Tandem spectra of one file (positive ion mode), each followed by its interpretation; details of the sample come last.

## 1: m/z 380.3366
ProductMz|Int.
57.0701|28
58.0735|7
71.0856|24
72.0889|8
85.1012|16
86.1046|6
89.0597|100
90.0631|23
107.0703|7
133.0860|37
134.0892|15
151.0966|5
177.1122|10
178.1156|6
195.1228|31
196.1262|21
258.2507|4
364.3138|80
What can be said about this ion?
Likely 3,6,9,12-Tetraoxatetracosan-1-ol, CCCCCCCCCCCCOCCOCCOCCOCCO or a close isomer (C20H42O5, [M+NH4]+). Likely class: Organooxygen compounds. It comes off at 8.6 min.
Peak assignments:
  m/z 57.0701 C4H9+
  m/z 71.0856 C5H11+
  m/z 85.1012 C6H13+
  m/z 107.0703 C4H11O3+
  m/z 151.0966 C6H15O4+
  m/z 195.1228 C8H19O5+ loss of C12H27N
Chance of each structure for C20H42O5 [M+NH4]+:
  3,6,9,12-Tetraoxatetracosan-1-ol, CCCCCCCCCCCCOCCOCCOCCOCCO 0.76
  2-[2-[2-[2-(5-methylundecoxy)ethoxy]ethoxy]ethoxy]ethanol, CCCCCCC(C)CCCCOCCOCCOCCOCCO 0.05
  none of these 0.19

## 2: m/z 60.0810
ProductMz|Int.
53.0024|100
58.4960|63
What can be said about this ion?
The ion is C3H10N+. Possibly formed in the source. Some main peaks are unassigned, so the spectrum may be mixed. It comes off at 8.6 min.

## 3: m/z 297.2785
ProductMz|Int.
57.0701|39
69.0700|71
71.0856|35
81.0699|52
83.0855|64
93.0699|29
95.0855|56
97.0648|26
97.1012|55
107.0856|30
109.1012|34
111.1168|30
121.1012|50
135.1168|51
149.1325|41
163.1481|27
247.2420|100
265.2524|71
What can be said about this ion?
A weak lead: FA 18:1 methyl ester, C19H36O2, [M+H]+. It comes off at 8.7 min.
Peak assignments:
  m/z 57.0701 C4H9+
  m/z 69.0700 C5H9+
  m/z 71.0856 C5H11+
  m/z 81.0699 C6H9+
  m/z 83.0855 C6H11+
  m/z 93.0699 C7H9+
  m/z 95.0855 C7H11+
  m/z 97.0648 C6H9O+
  m/z 97.1012 C7H13+
  m/z 107.0856 C8H11+ loss of C11H26O2
  m/z 109.1012 C8H13+ loss of C11H24O2
  m/z 111.1168 C8H15+ loss of C11H22O2
  m/z 121.1012 C9H13+ loss of C10H24O2
  m/z 135.1168 C10H15+ loss of C9H22O2
  m/z 149.1325 C11H17+ loss of C8H20O2
  m/z 163.1481 C12H19+ loss of C7H18O2
  m/z 247.2420 C18H31+ loss of CH6O2
  m/z 265.2524 C18H33O+ loss of CH4O

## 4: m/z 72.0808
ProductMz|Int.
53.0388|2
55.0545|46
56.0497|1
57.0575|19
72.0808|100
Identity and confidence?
C4H10N+; most likely C4H9N as [M+H]+. No structure assigned. It comes off at 8.7 min.
Peak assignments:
  m/z 55.0545 C4H7+ loss of NH3
  m/z 72.0808 C4H10N+ precursor
Chance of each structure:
  Pyrrolidine, C1CCNC1 as [M+H]+ 0.41
  1-amino-2-methylpropan-2-ol, CC(C)(O)CN as [M+H-H2O]+ 0.05
  none of these 0.54

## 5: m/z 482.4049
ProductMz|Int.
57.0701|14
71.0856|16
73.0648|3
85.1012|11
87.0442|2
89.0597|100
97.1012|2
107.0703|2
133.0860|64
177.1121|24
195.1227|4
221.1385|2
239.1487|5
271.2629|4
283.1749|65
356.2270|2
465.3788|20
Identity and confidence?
C25H56NO7+; most likely C25H52O7 as [M+NH4]+. No structure assigned. Likely class: Organooxygen compounds. It comes off at 8.7 min.
Peak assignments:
  m/z 57.0701 C4H9+
  m/z 71.0856 C5H11+
  m/z 85.1012 C6H13+
  m/z 195.1227 C8H19O5+
  m/z 239.1487 C10H23O6+
  m/z 283.1749 C12H27O7+ loss of C13H29N
  m/z 465.3788 C25H53O7+ loss of NH3
Chance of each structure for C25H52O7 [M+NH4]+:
  CCCCCCCCCCCCCOCCOCCOCCOCCOCCOCCO 0.28
  CCCCCCCCCCCC(C)OCCOCCOCCOCCOCCOCCO (in silico) 0.06
  none of these 0.66

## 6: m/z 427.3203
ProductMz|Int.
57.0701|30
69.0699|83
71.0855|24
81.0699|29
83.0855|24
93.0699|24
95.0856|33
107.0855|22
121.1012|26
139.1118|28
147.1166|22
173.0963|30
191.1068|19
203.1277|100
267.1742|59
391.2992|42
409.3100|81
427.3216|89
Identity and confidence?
Best ion formula, uncertain: C28H43O3+. It comes off at 8.7 min.
Peak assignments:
  m/z 57.0701 C4H9+
  m/z 69.0699 C5H9+
  m/z 71.0855 C5H11+
  m/z 81.0699 C6H9+
  m/z 83.0855 C6H11+
  m/z 93.0699 C7H9+
  m/z 95.0856 C7H11+
  m/z 107.0855 C8H11+
  m/z 121.1012 C9H13+
  m/z 139.1118 C9H15O+
  m/z 147.1166 C11H15+
  m/z 173.0963 C12H13O+
  m/z 191.1068 C12H15O2+
  m/z 267.1742 C19H23O+ loss of C9H20O2
  m/z 391.2992 C28H39O+ loss of 2 H2O
  m/z 409.3100 C28H41O2+ loss of H2O
  m/z 427.3216 C28H43O3+ precursor

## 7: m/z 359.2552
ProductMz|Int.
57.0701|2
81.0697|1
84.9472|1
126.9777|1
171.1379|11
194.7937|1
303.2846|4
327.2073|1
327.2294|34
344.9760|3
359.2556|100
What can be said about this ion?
Best ion formula, uncertain: C21H36NaO3+. It comes off at 8.8 min.
Peak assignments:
  m/z 57.0701 C4H9+
  m/z 171.1379 C10H19O2+ loss of C11H17NaO
  m/z 327.2294 C20H32NaO2+ loss of CH4O
  m/z 359.2556 C21H36NaO3+ precursor

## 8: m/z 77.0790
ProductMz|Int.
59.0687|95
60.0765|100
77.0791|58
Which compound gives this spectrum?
The ion is C3H10NO+. What was isolated is the M+1 isotope of that ion. It comes off at 8.8 min.

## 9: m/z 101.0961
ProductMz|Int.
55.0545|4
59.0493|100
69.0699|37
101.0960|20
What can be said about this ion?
C6H13O+; most likely C6H12O as [M+H]+. No structure assigned. Likely class: Organooxygen compounds. It comes off at 8.8 min.
Peak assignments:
  m/z 59.0493 C3H7O+ loss of C3H6
  m/z 69.0699 C5H9+ loss of CH4O
  m/z 101.0960 C6H13O+ precursor
Chance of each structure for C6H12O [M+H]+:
  Methyl isobutyl ketone, CC(=O)CC(C)C 0.30
  1-methoxypent-1-ene, CCCC=COC 0.21
  1-methoxy-3-methylbut-1-ene, COC=CC(C)C 0.07
  none of these 0.42

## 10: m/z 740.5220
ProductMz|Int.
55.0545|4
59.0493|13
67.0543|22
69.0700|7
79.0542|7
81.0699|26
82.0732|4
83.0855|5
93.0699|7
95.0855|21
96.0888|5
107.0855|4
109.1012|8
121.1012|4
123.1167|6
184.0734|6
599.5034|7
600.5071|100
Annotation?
The ion is C41H75NO8P+. It comes off at 8.8 min.

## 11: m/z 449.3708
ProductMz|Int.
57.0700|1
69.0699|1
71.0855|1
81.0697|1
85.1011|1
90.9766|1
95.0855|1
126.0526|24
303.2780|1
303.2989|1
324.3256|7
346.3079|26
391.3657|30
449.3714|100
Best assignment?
Tentatively carboxymethyl-dimethyl-[3-(octadecanoylamino)propyl]azanium, CCCCCCCCCCCCCCCCCC(=O)NCCC[N+](C)(C)CC(=O)[O-] or a related isomer (C25H50N2O3, [M+Na]+). It comes off at 8.8 min.
Peak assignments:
  m/z 71.0855 C5H11+
  m/z 126.0526 C4H9NNaO2+
  m/z 324.3256 C21H42NO+ loss of C4H8NNaO2
  m/z 346.3079 C21H41NNaO+ loss of C4H9NO2
  m/z 391.3657 C23H48N2NaO+ loss of C2H2O2
  m/z 449.3714 C25H50N2NaO3+ precursor
Chance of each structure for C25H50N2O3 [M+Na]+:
  carboxymethyl-dimethyl-[3-(octadecanoylamino)propyl]azanium, CCCCCCCCCCCCCCCCCC(=O)NCCC[N+](C)(C)CC(=O)[O-] 0.58
  none of these 0.42

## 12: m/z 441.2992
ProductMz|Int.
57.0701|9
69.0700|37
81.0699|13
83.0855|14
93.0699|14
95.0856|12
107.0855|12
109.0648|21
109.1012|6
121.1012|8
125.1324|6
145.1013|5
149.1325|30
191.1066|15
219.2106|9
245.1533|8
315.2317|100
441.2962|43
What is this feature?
C28H41O4+; most likely C28H40O4 as [M+H]+. No structure assigned. It comes off at 8.8 min.
Peak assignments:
  m/z 57.0701 C4H9+
  m/z 69.0700 C5H9+
  m/z 81.0699 C6H9+
  m/z 83.0855 C6H11+
  m/z 93.0699 C7H9+
  m/z 95.0856 C7H11+
  m/z 107.0855 C8H11+
  m/z 109.0648 C7H9O+
  m/z 109.1012 C8H13+
  m/z 121.1012 C9H13+
  m/z 125.1324 C9H17+
  m/z 145.1013 C11H13+
  m/z 149.1325 C11H17+
  m/z 191.1066 C12H15O2+
  m/z 219.2106 C16H27+
  m/z 245.1533 C16H21O2+ loss of C12H20O2
  m/z 315.2317 C21H31O2+ loss of C7H10O2
  m/z 441.2962 C28H41O4+ precursor
Chance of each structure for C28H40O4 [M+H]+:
  Jiangxienone, CC(C)C(C)C=CC(C)C1CCC2C(=CC(=O)OC3(C)CCC=CC3=O)C(=O)CCC21C 0.17
  none of these 0.83

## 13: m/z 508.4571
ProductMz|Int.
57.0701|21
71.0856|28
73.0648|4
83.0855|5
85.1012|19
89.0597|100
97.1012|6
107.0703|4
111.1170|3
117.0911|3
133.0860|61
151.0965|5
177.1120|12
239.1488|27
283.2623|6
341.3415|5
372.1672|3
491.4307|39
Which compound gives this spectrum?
Tentatively 2-[2-[2-[2-(2-octadecoxyethoxy)ethoxy]ethoxy]ethoxy]ethanol, CCCCCCCCCCCCCCCCCCOCCOCCOCCOCCOCCO or a related isomer (C28H58O6, [M+NH4]+). Likely class: Organooxygen compounds. It comes off at 8.9 min.
Peak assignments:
  m/z 57.0701 C4H9+
  m/z 71.0856 C5H11+
  m/z 83.0855 C6H11+
  m/z 85.1012 C6H13+
  m/z 97.1012 C7H13+
  m/z 151.0965 C6H15O4+
  m/z 239.1488 C10H23O6+
  m/z 491.4307 C28H59O6+ loss of NH3
Chance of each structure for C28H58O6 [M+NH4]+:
  2-[2-[2-[2-(2-octadecoxyethoxy)ethoxy]ethoxy]ethoxy]ethanol, CCCCCCCCCCCCCCCCCCOCCOCCOCCOCCOCCO 0.58
  none of these 0.42

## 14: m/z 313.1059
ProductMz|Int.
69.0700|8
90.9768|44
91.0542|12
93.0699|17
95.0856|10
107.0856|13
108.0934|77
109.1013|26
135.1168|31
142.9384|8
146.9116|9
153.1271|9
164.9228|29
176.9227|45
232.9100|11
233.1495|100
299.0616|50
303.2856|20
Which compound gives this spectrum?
Losses from the precursor: SO3 to 233.1495. Fragments with one fitting formula: 153.1271 C10H17O+, 135.1168 C10H15+, 109.1013 C8H13+, 107.0856 C8H11+, 95.0856 C7H11+, 93.0699 C7H9+, 91.0542 C7H7+, 69.0700 C5H9+. It comes off at 8.9 min.

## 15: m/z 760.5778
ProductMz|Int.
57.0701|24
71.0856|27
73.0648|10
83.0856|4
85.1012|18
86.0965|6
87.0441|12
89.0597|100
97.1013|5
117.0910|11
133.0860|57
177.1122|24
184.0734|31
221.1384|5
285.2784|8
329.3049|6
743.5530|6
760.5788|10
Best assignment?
Fragments with one fitting formula: 133.0860 C6H13O3+, 117.0910 C6H13O2+, 97.1013 C7H13+, 89.0597 C4H9O2+, 87.0441 C4H7O2+, 86.0965 C5H12N+, 85.1012 C6H13+, 73.0648 C4H9O+, 71.0856 C5H11+, 57.0701 C4H9+. Often a marker: 133.0860 (polyethylene glycol unit), 89.0597 (polyethylene glycol unit); isomers are possible. It comes off at 8.9 min.

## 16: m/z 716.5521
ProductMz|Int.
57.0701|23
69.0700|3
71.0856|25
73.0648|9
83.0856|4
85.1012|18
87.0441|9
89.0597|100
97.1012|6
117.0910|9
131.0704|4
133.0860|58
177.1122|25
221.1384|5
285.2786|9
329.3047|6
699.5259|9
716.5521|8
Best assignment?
Tentatively CCCCCCCCCCCCCCOCCOCCOCCOCCOCCOCCOCCOCCOCCOCCOCCO or a related isomer (C36H74O12, [M+NH4]+). Likely class: Organooxygen compounds. It comes off at 8.9 min.
Peak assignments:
  m/z 57.0701 C4H9+
  m/z 71.0856 C5H11+
  m/z 73.0648 C4H9O+
  m/z 85.1012 C6H13+
  m/z 87.0441 C4H7O2+
  m/z 89.0597 C4H9O2+
  m/z 97.1012 C7H13+
  m/z 117.0910 C6H13O2+
  m/z 133.0860 C6H13O3+
  m/z 177.1122 C8H17O4+
  m/z 221.1384 C10H21O5+
  m/z 285.2786 C18H37O2+
  m/z 329.3047 C20H41O3+
  m/z 699.5259 C36H75O12+ loss of NH3
  m/z 716.5521 C36H78NO12+ precursor
Chance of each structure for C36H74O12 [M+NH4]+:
  CCCCCCCCCCCCCCOCCOCCOCCOCCOCCOCCOCCOCCOCCOCCOCCO 0.55
  none of these 0.45

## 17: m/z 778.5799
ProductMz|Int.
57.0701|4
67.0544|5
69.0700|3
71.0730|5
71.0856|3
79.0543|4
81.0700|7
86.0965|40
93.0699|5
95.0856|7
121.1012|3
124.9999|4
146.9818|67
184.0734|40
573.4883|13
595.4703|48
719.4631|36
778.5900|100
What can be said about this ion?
Fragments with one fitting formula: 95.0856 C7H11+, 93.0699 C7H9+, 86.0965 C5H12N+, 81.0700 C6H9+, 79.0543 C6H7+, 67.0544 C5H7+, 57.0701 C4H9+. It comes off at 8.9 min.

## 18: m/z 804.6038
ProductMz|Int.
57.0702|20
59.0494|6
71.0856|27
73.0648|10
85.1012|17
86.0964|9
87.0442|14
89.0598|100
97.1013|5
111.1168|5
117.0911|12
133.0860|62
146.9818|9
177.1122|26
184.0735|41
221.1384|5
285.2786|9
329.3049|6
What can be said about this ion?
Fragments with one fitting formula: 133.0860 C6H13O3+, 117.0911 C6H13O2+, 97.1013 C7H13+, 89.0598 C4H9O2+, 87.0442 C4H7O2+, 86.0964 C5H12N+, 85.1012 C6H13+, 73.0648 C4H9O+, 71.0856 C5H11+, 59.0494 C3H7O+, 57.0702 C4H9+. Often a marker: 133.0860 (polyethylene glycol unit), 89.0598 (polyethylene glycol unit); isomers are possible. It comes off at 8.9 min.

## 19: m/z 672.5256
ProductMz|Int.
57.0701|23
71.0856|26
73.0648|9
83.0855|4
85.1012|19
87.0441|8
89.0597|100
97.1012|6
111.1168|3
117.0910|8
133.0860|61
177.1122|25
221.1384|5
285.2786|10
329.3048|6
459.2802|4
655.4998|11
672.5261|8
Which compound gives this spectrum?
Tentatively CCCCCCCCCCCCCCOCCOCCOCCOCCOCCOCCOCCOCCOCCOCCO or a related isomer (C34H70O11, [M+NH4]+). Likely class: Organooxygen compounds. It comes off at 8.9 min.
Peak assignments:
  m/z 57.0701 C4H9+
  m/z 71.0856 C5H11+
  m/z 73.0648 C4H9O+
  m/z 83.0855 C6H11+
  m/z 85.1012 C6H13+
  m/z 87.0441 C4H7O2+
  m/z 89.0597 C4H9O2+
  m/z 97.1012 C7H13+
  m/z 117.0910 C6H13O2+
  m/z 133.0860 C6H13O3+
  m/z 177.1122 C8H17O4+
  m/z 221.1384 C10H21O5+
  m/z 285.2786 C18H37O2+
  m/z 329.3048 C20H41O3+
  m/z 459.2802 C20H43O11+
  m/z 655.4998 C34H71O11+ loss of NH3
  m/z 672.5261 C34H74NO11+ precursor
Chance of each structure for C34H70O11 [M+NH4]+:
  CCCCCCCCCCCCCCOCCOCCOCCOCCOCCOCCOCCOCCOCCOCCO 0.59
  none of these 0.41

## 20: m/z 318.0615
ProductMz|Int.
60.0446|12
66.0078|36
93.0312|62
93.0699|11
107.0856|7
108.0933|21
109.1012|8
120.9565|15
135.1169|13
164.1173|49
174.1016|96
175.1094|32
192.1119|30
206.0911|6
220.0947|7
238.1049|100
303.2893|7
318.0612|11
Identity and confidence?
Losses from the precursor: SO3 to 238.1049. Fragments with one fitting formula: 109.1012 C8H13+, 107.0856 C8H11+, 93.0699 C7H9+, 60.0446 C2H6NO+. Ranked ion formulas (unconfirmed): C10H17NNaO7S+ (score 0.33, explains 73%). It comes off at 8.9 min.

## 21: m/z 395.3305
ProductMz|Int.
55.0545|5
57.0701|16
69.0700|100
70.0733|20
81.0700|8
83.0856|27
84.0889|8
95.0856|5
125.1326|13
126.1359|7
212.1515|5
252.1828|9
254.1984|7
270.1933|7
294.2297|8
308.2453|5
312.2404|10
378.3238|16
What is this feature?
Best ion formula, uncertain: C28H43O+. It comes off at 9.0 min.
Peak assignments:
  m/z 55.0545 C4H7+
  m/z 57.0701 C4H9+
  m/z 69.0700 C5H9+
  m/z 81.0700 C6H9+
  m/z 83.0856 C6H11+
  m/z 95.0856 C7H11+
  m/z 125.1326 C9H17+
Chance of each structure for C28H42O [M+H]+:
  CC(C)C(C)C=CC(C)C1CC=C2C3=C(CCC21C)C1(C)CCC(O)CC1=CC3 0.20
  none of these 0.80

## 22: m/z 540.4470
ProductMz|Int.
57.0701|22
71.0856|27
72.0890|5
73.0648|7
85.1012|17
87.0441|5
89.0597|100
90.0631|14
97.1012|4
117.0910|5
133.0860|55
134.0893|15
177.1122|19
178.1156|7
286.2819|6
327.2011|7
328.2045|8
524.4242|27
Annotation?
Tentatively CCCCCCCCCCCCCCOCCOCCOCCOCCOCCOCCOCCO or a related isomer (C28H58O8, [M+NH4]+). It comes off at 9.0 min.
Peak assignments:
  m/z 57.0701 C4H9+
  m/z 71.0856 C5H11+
  m/z 73.0648 C4H9O+
  m/z 85.1012 C6H13+
  m/z 87.0441 C4H7O2+
  m/z 97.1012 C7H13+
  m/z 117.0910 C6H13O2+
  m/z 327.2011 C14H31O8+
Chance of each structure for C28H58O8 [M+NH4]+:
  CCCCCCCCCCCCCCOCCOCCOCCOCCOCCOCCOCCO 0.51
  none of these 0.49

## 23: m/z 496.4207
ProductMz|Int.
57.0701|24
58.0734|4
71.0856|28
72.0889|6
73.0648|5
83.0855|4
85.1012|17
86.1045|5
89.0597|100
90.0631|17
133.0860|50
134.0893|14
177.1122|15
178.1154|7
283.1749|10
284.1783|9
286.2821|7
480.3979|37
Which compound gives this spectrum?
Tentatively 3,6,9,12,15,18-Hexaoxadotriacontan-1-ol, CCCCCCCCCCCCCCOCCOCCOCCOCCOCCOCCO or a related isomer (C26H54O7, [M+NH4]+). Likely class: Organooxygen compounds. It comes off at 9.0 min.
Peak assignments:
  m/z 57.0701 C4H9+
  m/z 71.0856 C5H11+
  m/z 73.0648 C4H9O+
  m/z 85.1012 C6H13+
  m/z 283.1749 C12H27O7+
Chance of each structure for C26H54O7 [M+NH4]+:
  3,6,9,12,15,18-Hexaoxadotriacontan-1-ol, CCCCCCCCCCCCCCOCCOCCOCCOCCOCCOCCO 0.55
  none of these 0.45

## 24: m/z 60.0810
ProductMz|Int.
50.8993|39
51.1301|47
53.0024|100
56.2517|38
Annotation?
The ion is C3H10N+. Possibly formed in the source. Some main peaks are unassigned, so the spectrum may be mixed. It comes off at 9.0 min.

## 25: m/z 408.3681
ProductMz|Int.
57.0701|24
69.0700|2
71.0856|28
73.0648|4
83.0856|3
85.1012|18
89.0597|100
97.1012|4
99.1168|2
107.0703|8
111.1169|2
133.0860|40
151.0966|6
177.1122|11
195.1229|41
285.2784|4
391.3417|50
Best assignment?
Tentatively 2-[2-[2-(2-tetradecoxyethoxy)ethoxy]ethoxy]ethanol, CCCCCCCCCCCCCCOCCOCCOCCOCCO or a related isomer (C22H46O5, [M+NH4]+). It comes off at 9.0 min.
Peak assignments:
  m/z 57.0701 C4H9+
  m/z 71.0856 C5H11+
  m/z 85.1012 C6H13+
  m/z 107.0703 C4H11O3+
  m/z 151.0966 C6H15O4+
  m/z 195.1229 C8H19O5+
  m/z 391.3417 C22H47O5+ loss of NH3
Chance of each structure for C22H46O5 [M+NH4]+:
  2-[2-[2-(2-tetradecoxyethoxy)ethoxy]ethoxy]ethanol, CCCCCCCCCCCCCCOCCOCCOCCOCCO 0.69
  none of these 0.31

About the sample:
MS platform: Q Exactive HF
Run details: run type: pooled QC; method: reverse phase, positive mode, data dependent acquisition, Q Exactive HF
Project: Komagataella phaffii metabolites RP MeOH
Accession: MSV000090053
